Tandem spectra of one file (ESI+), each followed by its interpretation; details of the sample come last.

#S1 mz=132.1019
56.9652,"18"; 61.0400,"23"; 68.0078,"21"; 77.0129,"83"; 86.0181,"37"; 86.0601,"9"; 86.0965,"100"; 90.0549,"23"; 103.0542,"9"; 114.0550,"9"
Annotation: Likely formula C6H13NO2 ([M+H]+, ion C6H14NO2+). Much of the strong signal is not assigned to this ion. RT 3.4 min.

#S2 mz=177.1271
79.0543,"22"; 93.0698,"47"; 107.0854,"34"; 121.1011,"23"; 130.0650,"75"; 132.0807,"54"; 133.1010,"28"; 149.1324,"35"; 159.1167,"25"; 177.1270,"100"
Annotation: Ion formula C12H17O+; adduct and structure open. RT 3.3 min.
Assigned peaks: 79.0543: C6H7+ loss of C6H10O; 93.0698: C7H9+ loss of C5H8O; 107.0854: C8H11+ loss of C4H6O; 121.1011: C9H13+ loss of C3H4O; 133.1010: C10H13+ loss of C2H4O; 149.1324: C11H17+ loss of CO; 159.1167: C12H15+ loss of H2O; 177.1270: C12H17O+ precursor

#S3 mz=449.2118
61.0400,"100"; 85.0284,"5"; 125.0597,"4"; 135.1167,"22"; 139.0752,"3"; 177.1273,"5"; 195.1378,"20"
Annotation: Ion formula probably C19H33N2O10+. Another ion of the same compound would help confirm this. RT 3.3 min.
Assigned peaks: 85.0284: C4H5O2+; 135.1167: C10H15+; 177.1273: C12H17O+; 195.1378: C12H19O2+

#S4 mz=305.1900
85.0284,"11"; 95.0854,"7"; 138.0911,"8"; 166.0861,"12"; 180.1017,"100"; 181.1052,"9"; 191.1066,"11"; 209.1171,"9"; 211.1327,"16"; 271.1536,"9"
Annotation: Small ions: 95.0854 C7H11+, 85.0284 C4H5O2+. RT 3.3 min.

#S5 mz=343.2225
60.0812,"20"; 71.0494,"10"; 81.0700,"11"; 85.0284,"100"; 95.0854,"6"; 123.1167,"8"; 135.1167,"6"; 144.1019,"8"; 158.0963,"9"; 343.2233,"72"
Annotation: Likely formula C17H30N2O5 ([M+H]+, ion C17H31N2O5+). RT 3.3 min.
Chance of each structure for C17H30N2O5 [M+H]+: CCCCCC1=NOC(CC(=O)OC(CC(=O)[O-])C[N+](C)(C)C)C1 (in silico) 0.15; none of these 0.85
Assigned peaks: 60.0812: C3H10N+; 71.0494: C4H7O+; 81.0700: C6H9+; 85.0284: C4H5O2+; 95.0854: C7H11+; 123.1167: C9H15+; 135.1167: C10H15+; 144.1019: C7H14NO2+; 158.0963: C11H12N+; 343.2233: C17H31N2O5+ precursor

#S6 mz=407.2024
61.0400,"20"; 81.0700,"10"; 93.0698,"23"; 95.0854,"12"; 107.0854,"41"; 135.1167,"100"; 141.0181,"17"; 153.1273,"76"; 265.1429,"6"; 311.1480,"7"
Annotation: Small ions: 153.1273 C10H17O+, 141.0181 C6H5O4+, 135.1167 C10H15+, 107.0854 C8H11+, 95.0854 C7H11+, 93.0698 C7H9+, 81.0700 C6H9+. Tentative formulas, best first: C17H31N2O9+ 0.26. RT 3.2 min.

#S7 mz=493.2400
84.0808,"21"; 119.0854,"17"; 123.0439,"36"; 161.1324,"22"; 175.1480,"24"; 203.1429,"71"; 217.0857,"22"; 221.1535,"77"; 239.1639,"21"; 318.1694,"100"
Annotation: Small ions: 161.1324 C12H17+, 123.0439 C7H7O2+, 119.0854 C9H11+, 84.0808 C5H10N+. Commonly read as 84.0808 (lysine or pipecolate immonium), though other structures fit. RT 3.4 min.

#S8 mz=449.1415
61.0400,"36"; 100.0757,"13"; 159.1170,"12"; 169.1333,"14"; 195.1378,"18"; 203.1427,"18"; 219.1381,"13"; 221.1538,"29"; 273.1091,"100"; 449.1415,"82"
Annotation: Likely formula C20H26O10 ([M+Na]+, ion C20H26NaO10+). A better scan would help confirm this. RT 3.2 min.
Assigned peaks: 159.1170: C12H15+; 195.1378: C12H19O2+; 203.1427: C14H19O+; 219.1381: C14H19O2+; 221.1538: C14H21O2+; 273.1091: C14H18NaO4+; 449.1415: C20H26NaO10+ precursor

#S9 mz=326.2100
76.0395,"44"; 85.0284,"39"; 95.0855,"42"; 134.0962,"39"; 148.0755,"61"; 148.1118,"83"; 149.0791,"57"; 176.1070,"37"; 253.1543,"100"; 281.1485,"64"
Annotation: Small ions: 148.1118 C10H14N+, 134.0962 C9H12N+, 95.0855 C7H11+, 85.0284 C4H5O2+, 76.0395 C2H6NO2+. RT 3.3 min.

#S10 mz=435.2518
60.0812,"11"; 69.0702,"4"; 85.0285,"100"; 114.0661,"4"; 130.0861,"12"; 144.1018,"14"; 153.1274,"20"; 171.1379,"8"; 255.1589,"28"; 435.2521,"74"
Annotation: Small ions: 171.1379 C10H19O2+, 153.1274 C10H17O+, 144.1018 C7H14NO2+, 130.0861 C6H12NO2+, 85.0285 C4H5O2+, 60.0812 C3H10N+. Commonly read as 85.0285 (the acylcarnitine marker), though other structures fit. Tentative formulas, best first: C20H39N2O6S+ 0.22. RT 3.4 min.

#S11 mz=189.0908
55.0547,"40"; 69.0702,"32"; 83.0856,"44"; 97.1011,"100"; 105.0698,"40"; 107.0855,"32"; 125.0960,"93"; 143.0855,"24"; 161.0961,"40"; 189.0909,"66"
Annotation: Ion formula C12H13O2+; adduct and structure open. RT 3.2 min.
Assigned peaks: 55.0547: C4H7+; 69.0702: C5H9+; 105.0698: C8H9+ loss of C4H4O2; 107.0855: C8H11+ loss of C4H2O2; 143.0855: C11H11+ loss of CH2O2; 161.0961: C11H13O+ loss of CO; 189.0909: C12H13O2+ precursor

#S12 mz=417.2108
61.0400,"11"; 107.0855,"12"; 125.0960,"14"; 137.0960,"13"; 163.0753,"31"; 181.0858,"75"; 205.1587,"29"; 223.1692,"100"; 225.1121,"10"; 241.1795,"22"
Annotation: Likely formula C20H32O9 ([M+H]+, ion C20H33O9+). RT 3.3 min.
Assigned peaks: 107.0855: C8H11+; 125.0960: C8H13O+; 137.0960: C9H13O+; 163.0753: C10H11O2+; 181.0858: C10H13O3+; 205.1587: C14H21O+; 223.1692: C14H23O2+; 225.1121: C12H17O4+; 241.1795: C14H25O3+

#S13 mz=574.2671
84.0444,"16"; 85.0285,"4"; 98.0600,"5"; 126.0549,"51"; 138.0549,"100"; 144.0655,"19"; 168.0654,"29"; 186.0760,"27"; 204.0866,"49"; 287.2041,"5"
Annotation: Ion formula probably C27H44NO10S+. RT 3.3 min.
Assigned peaks: 84.0444: C4H6NO+; 85.0285: C4H5O2+; 98.0600: C5H8NO+; 126.0549: C6H8NO2+; 138.0549: C7H8NO2+; 144.0655: C6H10NO3+; 168.0654: C8H10NO3+; 186.0760: C8H12NO4+; 204.0866: C8H14NO5+; 287.2041: C16H31O2S+

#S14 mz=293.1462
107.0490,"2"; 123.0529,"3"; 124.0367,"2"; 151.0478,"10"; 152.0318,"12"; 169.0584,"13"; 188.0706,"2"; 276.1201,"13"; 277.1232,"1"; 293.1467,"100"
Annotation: A weak lead: FA 8:1 amide of glutamine, C13H22N2O4, [M+Na]+. RT 3.2 min.
Assigned peaks: 107.0490: C7H7O+; 123.0529: C4H8N2NaO+; 124.0367: C4H7NNaO2+; 151.0478: C5H8N2NaO2+; 152.0318: C5H7NNaO3+; 169.0584: C5H10N2NaO3+; 188.0706: C11H10NO2+; 276.1201: C13H19NNaO4+ loss of NH3; 293.1467: C13H22N2NaO4+ precursor

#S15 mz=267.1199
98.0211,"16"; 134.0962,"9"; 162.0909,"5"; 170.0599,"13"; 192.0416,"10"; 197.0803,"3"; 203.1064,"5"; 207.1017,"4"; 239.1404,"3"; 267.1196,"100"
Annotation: Ion formula probably C12H20NaO5+. Another ion of the same compound would help confirm this. RT 3.1 min.

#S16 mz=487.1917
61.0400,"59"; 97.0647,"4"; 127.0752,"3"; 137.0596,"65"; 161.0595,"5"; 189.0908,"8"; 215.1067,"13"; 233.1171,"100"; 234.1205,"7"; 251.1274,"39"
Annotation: Tentative formulas, best first: C21H31N2O11+ 0.66. Under C21H31N2O11+: main product ions: 251.1274 C14H19O4+, 233.1171 C14H17O3+, 215.1067 C14H15O2+, 189.0908 C12H13O2+, 161.0595 C10H9O2+, 137.0596 C8H9O2+, 97.0647 C6H9O+. RT 3.2 min.

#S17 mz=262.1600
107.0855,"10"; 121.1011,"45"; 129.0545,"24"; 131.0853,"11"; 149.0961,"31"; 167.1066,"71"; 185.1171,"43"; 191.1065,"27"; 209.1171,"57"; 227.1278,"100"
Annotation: Small ions: 131.0853 C10H11+. RT 3.4 min.

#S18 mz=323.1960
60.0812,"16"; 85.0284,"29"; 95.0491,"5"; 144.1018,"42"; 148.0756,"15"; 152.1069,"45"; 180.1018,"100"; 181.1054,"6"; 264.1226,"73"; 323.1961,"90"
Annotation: Likely formula C17H26N2O4 ([M+H]+, ion C17H27N2O4+). RT 3.3 min.
Chance of each structure for C17H26N2O4 [M+H]+: CCCCc1ccc(C(=O)OC(CC(=O)[O-])C[N+](C)(C)C)nc1 (in silico) 0.17; none of these 0.83
Assigned peaks: 60.0812: C3H10N+; 85.0284: C4H5O2+; 95.0491: C6H7O+; 144.1018: C7H14NO2+; 148.0756: C9H10NO+; 152.1069: C9H14NO+; 180.1018: C10H14NO2+; 264.1226: C14H18NO4+ loss of C3H9N; 323.1961: C17H27N2O4+ precursor

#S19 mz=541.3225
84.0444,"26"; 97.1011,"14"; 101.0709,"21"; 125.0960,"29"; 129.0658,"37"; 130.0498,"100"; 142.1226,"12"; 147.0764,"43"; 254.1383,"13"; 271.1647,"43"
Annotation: Ion formula probably C26H45N4O8+. Likely class: Carboxylic acids and derivatives. RT 3.2 min.
Assigned peaks: 84.0444: C4H6NO+; 97.1011: C7H13+; 101.0709: C4H9N2O+; 125.0960: C8H13O+; 129.0658: C5H9N2O2+; 130.0498: C5H8NO3+; 142.1226: C8H16NO+; 147.0764: C5H11N2O3+; 254.1383: C13H20NO4+; 271.1647: C13H23N2O4+

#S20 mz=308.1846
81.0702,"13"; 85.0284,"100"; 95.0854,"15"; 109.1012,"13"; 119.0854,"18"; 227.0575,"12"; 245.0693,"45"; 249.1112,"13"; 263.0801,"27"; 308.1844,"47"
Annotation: Ion formula probably C17H26NO4+. A better scan would help confirm this. RT 3.2 min.
Assigned peaks: 81.0702: C6H9+; 85.0284: C4H5O2+; 95.0854: C7H11+; 109.1012: C8H13+; 119.0854: C9H11+; 249.1112: C14H17O4+ loss of C3H9N; 308.1844: C17H26NO4+ precursor

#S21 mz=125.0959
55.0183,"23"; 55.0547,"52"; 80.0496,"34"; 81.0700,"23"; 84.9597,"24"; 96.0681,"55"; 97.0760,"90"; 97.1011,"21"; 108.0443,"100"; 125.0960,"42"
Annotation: Ion formula C8H13O+; adduct and structure open. RT 3.2 min.

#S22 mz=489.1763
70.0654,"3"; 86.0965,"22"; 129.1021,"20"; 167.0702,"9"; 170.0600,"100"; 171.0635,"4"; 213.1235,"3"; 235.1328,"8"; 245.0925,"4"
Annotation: Ion formula probably C26H25N4O6+. A better scan would help confirm this. RT 3.1 min.
Assigned peaks: 86.0965: C5H12N+; 129.1021: C6H13N2O+; 167.0702: C9H11O3+; 170.0600: C11H8NO+; 235.1328: C14H19O3+

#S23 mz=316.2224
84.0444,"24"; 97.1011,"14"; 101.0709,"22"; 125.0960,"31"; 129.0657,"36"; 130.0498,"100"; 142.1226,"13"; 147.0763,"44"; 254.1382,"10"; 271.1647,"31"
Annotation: Likely formula C15H26N2O4 ([M+NH4]+, ion C15H30N3O4+). RT 3.2 min.
Assigned peaks: 84.0444: C4H6NO+; 97.1011: C7H13+; 101.0709: C4H9N2O+; 125.0960: C8H13O+; 129.0657: C5H9N2O2+; 130.0498: C5H8NO3+; 142.1226: C8H16NO+; 147.0763: C5H11N2O3+; 271.1647: C13H23N2O4+ loss of C2H7N

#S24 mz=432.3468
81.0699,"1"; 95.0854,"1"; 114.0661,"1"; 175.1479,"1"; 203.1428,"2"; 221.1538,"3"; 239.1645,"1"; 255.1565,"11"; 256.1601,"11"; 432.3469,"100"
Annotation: Small ions: 114.0661 C4H8N3O+, 95.0854 C7H11+, 81.0699 C6H9+. RT 3.3 min.

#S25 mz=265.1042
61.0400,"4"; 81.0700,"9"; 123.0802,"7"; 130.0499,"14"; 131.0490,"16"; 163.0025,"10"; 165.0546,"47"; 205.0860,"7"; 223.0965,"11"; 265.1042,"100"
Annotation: Likely formula C12H18O5 ([M+Na]+, ion C12H18NaO5+). RT 3.2 min.
Assigned peaks: 81.0700: C6H9+; 123.0802: C8H11O+; 131.0490: C9H7O+; 165.0546: C9H9O3+; 205.0860: C12H13O3+ loss of H5NaO2; 223.0965: C12H15O4+ loss of H3NaO; 265.1042: C12H18NaO5+ precursor

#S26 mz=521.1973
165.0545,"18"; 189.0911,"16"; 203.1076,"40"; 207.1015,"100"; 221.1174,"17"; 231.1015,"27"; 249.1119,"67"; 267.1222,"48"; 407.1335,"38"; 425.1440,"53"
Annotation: Not annotated. RT 3.2 min.

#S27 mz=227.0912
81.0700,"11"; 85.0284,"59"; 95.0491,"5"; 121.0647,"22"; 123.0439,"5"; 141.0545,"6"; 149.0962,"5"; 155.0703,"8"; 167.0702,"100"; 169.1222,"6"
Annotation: Likely formula C11H14O5 ([M+H]+, ion C11H15O5+). RT 3.4 min.
Assigned peaks: 81.0700: C6H9+; 85.0284: C4H5O2+; 95.0491: C6H7O+; 121.0647: C8H9O+; 123.0439: C7H7O2+; 141.0545: C7H9O3+ loss of C4H6O2; 149.0962: C10H13O+ loss of CH2O4; 155.0703: C8H11O3+ loss of C3H4O2; 167.0702: C9H11O3+ loss of C2H4O2

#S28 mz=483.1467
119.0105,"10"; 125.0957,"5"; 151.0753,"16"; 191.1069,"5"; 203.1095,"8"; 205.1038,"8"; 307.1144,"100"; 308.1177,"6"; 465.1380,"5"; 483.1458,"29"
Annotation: Likely formula C20H28O12 ([M+Na]+, ion C20H28NaO12+). RT 3.2 min.
Assigned peaks: 119.0105: C5H4NaO2+; 125.0957: C8H13O+; 151.0753: C9H11O2+; 191.1069: C12H15O2+; 307.1144: C14H20NaO6+; 465.1380: C20H26NaO11+ loss of H2O; 483.1458: C20H28NaO12+ precursor

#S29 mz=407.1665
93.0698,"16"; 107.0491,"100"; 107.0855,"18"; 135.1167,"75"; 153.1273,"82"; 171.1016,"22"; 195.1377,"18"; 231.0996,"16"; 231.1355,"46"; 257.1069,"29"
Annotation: Neutral losses: C6H8O6 to 231.1355. Small ions: 171.1016 C9H15O3+, 153.1273 C10H17O+, 135.1167 C10H15+, 107.0855 C8H11+, 107.0491 C7H7O+, 93.0698 C7H9+. RT 3.1 min.

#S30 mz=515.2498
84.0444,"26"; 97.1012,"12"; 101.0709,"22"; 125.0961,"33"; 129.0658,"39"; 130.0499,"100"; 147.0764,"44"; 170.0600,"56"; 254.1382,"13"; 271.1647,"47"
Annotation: Ion formula probably C26H35N4O7+. Likely class: Carboxylic acids and derivatives. RT 3.2 min.
Assigned peaks: 84.0444: C4H6NO+; 97.1012: C7H13+; 101.0709: C4H9N2O+; 125.0961: C8H13O+; 129.0658: C5H9N2O2+; 130.0499: C5H8NO3+; 147.0764: C5H11N2O3+; 170.0600: C11H8NO+; 254.1382: C13H20NO4+; 271.1647: C13H23N2O4+

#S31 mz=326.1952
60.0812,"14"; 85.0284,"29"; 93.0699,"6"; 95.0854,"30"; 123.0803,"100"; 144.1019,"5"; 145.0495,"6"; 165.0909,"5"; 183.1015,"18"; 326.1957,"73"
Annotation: A weak lead: CAR 10:3;O, C17H27NO5, [M+H]+. RT 3.1 min.
Assigned peaks: 60.0812: C3H10N+; 85.0284: C4H5O2+; 93.0699: C7H9+; 95.0854: C7H11+; 123.0803: C8H11O+; 144.1019: C7H14NO2+; 145.0495: C6H9O4+; 165.0909: C10H13O2+; 183.1015: C10H15O3+; 326.1957: C17H28NO5+ precursor

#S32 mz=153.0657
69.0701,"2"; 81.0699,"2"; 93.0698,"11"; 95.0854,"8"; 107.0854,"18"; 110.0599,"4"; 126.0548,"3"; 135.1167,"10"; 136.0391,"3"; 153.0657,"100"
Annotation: Ion formula C7H9N2O2+; adduct and structure open. RT 3.2 min.

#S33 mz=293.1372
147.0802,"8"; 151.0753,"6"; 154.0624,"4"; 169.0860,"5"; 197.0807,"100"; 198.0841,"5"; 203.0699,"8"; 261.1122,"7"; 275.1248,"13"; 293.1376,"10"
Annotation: Ion formula probably C16H21O5+. A better scan would help confirm this. RT 3.3 min.
Assigned peaks: 147.0802: C10H11O+; 151.0753: C9H11O2+; 169.0860: C9H13O3+; 197.0807: C10H13O4+ loss of C6H8O; 203.0699: C12H11O3+ loss of C4H10O2; 261.1122: C15H17O4+ loss of CH4O; 293.1376: C16H21O5+ precursor

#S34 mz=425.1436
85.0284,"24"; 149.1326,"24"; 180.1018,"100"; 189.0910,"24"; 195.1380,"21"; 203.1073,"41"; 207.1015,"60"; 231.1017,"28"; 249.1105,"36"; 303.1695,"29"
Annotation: Ion formula probably C20H25O10+. RT 3.3 min.
Assigned peaks: 85.0284: C4H5O2+; 149.1326: C11H17+; 189.0910: C12H13O2+; 195.1380: C12H19O2+; 203.1073: C13H15O2+; 207.1015: C12H15O3+; 231.1017: C14H15O3+

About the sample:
Species: Homo sapiens
MS platform: Q Exactive
Preparation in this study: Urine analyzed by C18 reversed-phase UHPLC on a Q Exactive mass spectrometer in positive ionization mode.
This injection: clinical group: type 1 diabetes; material: urine; method: C18 RP-UHPLC positive mode, Q Exactive
Study: SEED Grants - - Urine
